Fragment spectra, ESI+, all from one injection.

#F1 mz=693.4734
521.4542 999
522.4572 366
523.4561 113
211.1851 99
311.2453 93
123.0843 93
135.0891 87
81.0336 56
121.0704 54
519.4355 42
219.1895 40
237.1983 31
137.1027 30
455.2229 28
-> Tentative composition C36H70O10P+. tR 7.7 min.

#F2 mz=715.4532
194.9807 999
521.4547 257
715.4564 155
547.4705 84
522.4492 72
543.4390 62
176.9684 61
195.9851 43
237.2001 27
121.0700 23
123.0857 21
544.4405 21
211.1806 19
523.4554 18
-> Tentative composition C36H69NaO10P+. This ion alone may not settle the call. tR 7.7 min.

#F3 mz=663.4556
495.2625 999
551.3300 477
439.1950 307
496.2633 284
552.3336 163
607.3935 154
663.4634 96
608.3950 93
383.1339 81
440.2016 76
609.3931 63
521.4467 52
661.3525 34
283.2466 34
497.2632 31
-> The ion is C42H64O4P+. A better scan would help confirm this. tR 7.7 min.

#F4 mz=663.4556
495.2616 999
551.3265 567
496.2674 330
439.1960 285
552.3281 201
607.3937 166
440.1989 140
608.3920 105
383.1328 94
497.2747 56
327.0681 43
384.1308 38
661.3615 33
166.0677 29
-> The ion is C42H64O4P+. A better scan would help confirm this. tR 7.7 min.

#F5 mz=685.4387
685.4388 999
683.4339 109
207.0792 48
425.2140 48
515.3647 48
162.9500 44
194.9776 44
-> The ion is C42H63NaO4P+. This ion alone may not settle the call. tR 7.9 min.

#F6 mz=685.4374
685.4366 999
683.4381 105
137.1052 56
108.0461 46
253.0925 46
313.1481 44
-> The ion is C42H63NaO4P+. This ion alone may not settle the call. tR 8.0 min.

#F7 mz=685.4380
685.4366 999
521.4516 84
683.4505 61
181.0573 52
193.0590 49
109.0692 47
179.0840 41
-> The ion is C42H63NaO4P+. This ion alone may not settle the call. tR 8.0 min.

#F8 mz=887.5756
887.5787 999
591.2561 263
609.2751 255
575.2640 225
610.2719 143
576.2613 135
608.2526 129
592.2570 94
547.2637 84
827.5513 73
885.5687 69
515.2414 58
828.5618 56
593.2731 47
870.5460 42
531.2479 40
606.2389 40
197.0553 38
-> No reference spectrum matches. No formula scored well. Neutral losses: NH3 to 870.5460, C2H4O2 to 827.5513. tR 8.0 min.

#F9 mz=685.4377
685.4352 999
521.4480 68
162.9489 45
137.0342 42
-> The ion is C42H63NaO4P+. This ion alone may not settle the call. tR 8.0 min.

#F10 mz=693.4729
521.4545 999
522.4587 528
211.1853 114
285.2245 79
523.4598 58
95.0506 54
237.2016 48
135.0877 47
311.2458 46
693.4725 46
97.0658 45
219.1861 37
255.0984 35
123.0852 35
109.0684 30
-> Tentative composition C36H70O10P+. tR 8.1 min.

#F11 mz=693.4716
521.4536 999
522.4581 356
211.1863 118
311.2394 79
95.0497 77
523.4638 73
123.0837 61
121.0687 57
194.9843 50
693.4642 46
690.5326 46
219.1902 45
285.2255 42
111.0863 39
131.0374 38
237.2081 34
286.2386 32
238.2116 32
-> Tentative composition C36H70O10P+. tR 8.1 min.

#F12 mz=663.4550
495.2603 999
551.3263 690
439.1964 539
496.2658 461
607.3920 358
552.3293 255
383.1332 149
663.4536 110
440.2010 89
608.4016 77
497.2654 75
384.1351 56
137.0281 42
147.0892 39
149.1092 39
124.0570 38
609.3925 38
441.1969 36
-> The ion is C42H64O4P+. A better scan would help confirm this. Much of the strong signal is not assigned to this ion. tR 8.2 min.

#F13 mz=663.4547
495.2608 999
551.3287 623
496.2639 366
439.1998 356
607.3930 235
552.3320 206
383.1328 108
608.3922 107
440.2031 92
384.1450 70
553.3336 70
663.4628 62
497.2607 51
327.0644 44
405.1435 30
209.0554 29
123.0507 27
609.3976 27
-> The ion is C42H64O4P+. A better scan would help confirm this. Much of the strong signal is not assigned to this ion. tR 8.3 min.

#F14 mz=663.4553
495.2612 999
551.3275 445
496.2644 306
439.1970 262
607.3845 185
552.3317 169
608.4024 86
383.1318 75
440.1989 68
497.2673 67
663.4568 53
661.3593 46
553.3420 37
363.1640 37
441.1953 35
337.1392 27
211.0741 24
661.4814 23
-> The ion is C42H64O4P+. A better scan would help confirm this. tR 8.3 min.

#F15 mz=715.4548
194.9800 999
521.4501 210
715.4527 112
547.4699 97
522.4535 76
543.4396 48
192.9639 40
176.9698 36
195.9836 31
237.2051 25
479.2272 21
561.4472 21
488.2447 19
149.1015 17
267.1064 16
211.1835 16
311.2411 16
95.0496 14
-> Tentative composition C36H69NaO10P+. This ion alone may not settle the call. tR 8.3 min.

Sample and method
Species: Pseudo-nitzschia multistriata
Mass spectrometer: impact HD
Study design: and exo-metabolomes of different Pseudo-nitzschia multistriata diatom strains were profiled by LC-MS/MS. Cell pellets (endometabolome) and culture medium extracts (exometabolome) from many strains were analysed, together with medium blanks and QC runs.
Run details: material: cells (endometabolome)
Title: Pseudo-nitzschia multistriata
